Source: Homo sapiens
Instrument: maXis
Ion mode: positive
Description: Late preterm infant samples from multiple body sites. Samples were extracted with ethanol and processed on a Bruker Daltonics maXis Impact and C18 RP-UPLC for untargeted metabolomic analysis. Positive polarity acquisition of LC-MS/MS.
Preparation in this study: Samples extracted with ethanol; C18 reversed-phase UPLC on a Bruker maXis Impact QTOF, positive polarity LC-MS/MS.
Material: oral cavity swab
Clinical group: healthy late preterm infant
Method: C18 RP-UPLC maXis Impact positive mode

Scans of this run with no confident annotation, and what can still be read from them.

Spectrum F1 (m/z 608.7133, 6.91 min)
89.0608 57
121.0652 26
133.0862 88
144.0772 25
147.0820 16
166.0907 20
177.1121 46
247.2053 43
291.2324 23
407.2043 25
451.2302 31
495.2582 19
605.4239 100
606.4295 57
By mass alone: 89.0608 C4H9O2+. Possible markers: 89.0608 (polyethylene glycol unit).

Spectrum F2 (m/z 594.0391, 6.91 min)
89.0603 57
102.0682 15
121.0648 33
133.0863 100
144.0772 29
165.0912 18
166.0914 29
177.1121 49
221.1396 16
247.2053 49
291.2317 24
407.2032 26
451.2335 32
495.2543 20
By mass alone: 89.0603 C4H9O2+. Possible markers: 89.0603 (polyethylene glycol unit).

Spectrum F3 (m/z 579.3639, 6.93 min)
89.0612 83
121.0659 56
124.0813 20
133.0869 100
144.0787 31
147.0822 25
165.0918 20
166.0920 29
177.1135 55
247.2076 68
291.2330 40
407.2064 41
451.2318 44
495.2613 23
By mass alone: 89.0612 C4H9O2+. Possible markers: 89.0612 (polyethylene glycol unit).

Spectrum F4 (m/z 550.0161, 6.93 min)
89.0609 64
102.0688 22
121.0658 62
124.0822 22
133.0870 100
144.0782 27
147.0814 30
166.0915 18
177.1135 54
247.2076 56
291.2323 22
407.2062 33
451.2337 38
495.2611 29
By mass alone: 89.0609 C4H9O2+. Possible markers: 89.0609 (polyethylene glycol unit).

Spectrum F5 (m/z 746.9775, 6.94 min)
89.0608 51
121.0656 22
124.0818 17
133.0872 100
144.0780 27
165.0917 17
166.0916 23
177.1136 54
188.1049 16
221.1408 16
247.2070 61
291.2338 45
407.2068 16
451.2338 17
By mass alone: 89.0608 C4H9O2+. Possible markers: 89.0608 (polyethylene glycol unit).

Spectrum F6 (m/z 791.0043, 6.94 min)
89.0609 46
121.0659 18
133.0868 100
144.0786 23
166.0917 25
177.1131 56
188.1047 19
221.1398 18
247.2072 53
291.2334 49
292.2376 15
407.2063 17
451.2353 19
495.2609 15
By mass alone: 89.0609 C4H9O2+. Possible markers: 89.0609 (polyethylene glycol unit).

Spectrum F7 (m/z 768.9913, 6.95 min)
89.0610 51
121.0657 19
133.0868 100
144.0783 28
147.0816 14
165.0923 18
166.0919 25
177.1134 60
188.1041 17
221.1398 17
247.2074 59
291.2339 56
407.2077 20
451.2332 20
By mass alone: 89.0610 C4H9O2+. Possible markers: 89.0610 (polyethylene glycol unit).

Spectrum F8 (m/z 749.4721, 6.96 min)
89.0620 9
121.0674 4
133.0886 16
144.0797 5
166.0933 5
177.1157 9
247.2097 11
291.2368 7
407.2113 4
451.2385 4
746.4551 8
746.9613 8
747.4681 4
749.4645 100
No confident match or formula.

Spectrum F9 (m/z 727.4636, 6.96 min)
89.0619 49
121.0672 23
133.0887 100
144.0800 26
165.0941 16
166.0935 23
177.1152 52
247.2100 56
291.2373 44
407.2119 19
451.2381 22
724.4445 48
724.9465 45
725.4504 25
Ion formula probably C37H68NaO12+. Another ion of the same compound would help confirm this.

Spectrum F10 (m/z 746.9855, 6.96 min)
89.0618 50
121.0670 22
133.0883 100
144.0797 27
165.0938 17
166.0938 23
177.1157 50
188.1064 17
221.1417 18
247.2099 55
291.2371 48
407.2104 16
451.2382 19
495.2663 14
By mass alone: 89.0618 C4H9O2+. Possible markers: 89.0618 (polyethylene glycol unit).

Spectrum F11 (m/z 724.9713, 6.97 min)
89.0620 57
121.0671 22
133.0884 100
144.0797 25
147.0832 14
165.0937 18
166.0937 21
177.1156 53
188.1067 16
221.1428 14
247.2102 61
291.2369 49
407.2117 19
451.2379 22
Not annotated.

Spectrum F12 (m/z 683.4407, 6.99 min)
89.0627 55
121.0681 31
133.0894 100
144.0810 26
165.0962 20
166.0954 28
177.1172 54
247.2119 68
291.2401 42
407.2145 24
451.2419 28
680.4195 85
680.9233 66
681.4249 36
Ion formula probably C35H64NaO11+. A better scan would help confirm this.

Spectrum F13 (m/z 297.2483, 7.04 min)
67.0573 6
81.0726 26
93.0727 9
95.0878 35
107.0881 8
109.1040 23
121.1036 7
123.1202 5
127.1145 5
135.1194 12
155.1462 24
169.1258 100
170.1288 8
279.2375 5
By mass alone: 121.1036 C9H13+, 95.0878 C7H11+.

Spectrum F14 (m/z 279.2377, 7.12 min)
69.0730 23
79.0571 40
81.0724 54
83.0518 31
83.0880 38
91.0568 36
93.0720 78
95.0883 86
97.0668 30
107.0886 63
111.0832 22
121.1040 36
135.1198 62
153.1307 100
Unassigned.

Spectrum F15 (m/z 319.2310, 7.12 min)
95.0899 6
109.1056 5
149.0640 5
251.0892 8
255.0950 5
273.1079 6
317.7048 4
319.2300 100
Ion formula probably C20H31O3+. A better scan would help confirm this.

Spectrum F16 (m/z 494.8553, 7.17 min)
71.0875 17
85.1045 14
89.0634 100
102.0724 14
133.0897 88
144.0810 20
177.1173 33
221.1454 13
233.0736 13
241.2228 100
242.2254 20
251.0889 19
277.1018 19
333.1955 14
By mass alone: 71.0875 C5H11+.

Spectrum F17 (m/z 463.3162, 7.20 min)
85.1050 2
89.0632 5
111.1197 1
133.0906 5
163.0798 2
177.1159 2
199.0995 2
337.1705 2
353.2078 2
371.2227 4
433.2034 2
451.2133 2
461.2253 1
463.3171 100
Ion formula probably C24H44N2NaO5+. Another ion of the same compound would help confirm this.

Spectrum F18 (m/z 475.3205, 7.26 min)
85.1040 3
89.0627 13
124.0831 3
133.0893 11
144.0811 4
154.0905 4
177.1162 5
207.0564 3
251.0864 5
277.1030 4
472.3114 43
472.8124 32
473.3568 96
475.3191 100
Ion formula probably C27H43N2O5+. The call may need more than this one scan. Some main peaks are unassigned, so the spectrum may be mixed.

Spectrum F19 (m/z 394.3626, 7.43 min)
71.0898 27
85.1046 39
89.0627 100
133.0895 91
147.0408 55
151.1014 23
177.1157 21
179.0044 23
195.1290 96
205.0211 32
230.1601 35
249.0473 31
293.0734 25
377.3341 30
Neutral losses: NH3 to 377.3341.

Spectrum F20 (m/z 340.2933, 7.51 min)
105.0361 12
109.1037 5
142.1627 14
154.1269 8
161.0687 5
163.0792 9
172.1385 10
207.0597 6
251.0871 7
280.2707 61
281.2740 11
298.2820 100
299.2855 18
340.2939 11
Neutral losses: C2H2O to 298.2820, C2H4O2 to 280.2707.

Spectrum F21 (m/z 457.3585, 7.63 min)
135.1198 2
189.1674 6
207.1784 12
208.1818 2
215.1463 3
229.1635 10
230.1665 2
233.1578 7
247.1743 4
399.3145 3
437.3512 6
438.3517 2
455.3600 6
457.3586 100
Neutral losses: HF to 437.3512.

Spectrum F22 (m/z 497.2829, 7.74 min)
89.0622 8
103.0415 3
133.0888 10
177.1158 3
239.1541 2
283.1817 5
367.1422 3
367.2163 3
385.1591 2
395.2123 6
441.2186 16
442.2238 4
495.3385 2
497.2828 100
Neutral losses: C4H8 to 441.2186.

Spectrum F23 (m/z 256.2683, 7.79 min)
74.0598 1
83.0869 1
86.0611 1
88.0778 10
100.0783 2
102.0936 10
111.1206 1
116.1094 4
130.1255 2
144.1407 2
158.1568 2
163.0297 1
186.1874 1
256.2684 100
By mass alone: 144.1407 C8H18NO+, 102.0936 C5H12NO+, 88.0778 C4H10NO+.

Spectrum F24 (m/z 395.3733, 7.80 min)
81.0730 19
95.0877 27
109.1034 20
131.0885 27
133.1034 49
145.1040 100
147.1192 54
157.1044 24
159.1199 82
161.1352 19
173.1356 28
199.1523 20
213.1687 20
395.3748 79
By mass alone: 109.1034 C8H13+, 95.0877 C7H11+.

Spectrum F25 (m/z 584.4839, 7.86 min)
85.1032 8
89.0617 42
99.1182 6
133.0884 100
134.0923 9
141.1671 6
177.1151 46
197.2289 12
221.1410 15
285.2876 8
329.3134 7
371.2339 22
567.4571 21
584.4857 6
Ion formula probably C34H66NO6+. The call may need more than this one scan. (p = 0.59).
Peak formulas, by exact mass: 85.1032: C6H13+; 99.1182: C7H15+; 197.2289: C14H29+; 584.4857: precursor

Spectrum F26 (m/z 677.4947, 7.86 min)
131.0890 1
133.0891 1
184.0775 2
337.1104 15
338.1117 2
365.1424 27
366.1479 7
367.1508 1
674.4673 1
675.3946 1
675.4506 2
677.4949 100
Ion formula probably C38H70NaO8+. Another ion of the same compound would help confirm this.

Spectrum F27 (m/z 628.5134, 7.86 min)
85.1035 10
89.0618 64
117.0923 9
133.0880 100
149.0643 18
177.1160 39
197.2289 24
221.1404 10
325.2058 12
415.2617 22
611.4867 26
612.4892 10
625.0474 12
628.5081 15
Neutral losses: NH3 to 611.4867. By mass alone: 89.0618 C4H9O2+. Possible markers: 89.0618 (polyethylene glycol unit).

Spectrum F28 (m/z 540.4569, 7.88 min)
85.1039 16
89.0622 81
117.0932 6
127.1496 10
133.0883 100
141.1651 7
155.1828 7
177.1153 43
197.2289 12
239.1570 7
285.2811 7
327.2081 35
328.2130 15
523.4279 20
Ion formula probably C32H62NO5+. A better scan would help confirm this. (p = 0.63).
Peak formulas, by exact mass: 117.0932: C6H13O2+; 127.1496: C9H19+; 141.1651: C10H21+; 197.2289: C14H29+; 285.2811: C18H37O2+

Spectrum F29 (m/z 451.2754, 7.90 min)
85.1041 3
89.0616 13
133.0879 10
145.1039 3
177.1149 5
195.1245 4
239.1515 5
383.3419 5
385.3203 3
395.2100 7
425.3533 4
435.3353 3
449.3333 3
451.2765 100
By mass alone: 89.0616 C4H9O2+. Possible markers: 89.0616 (polyethylene glycol unit).
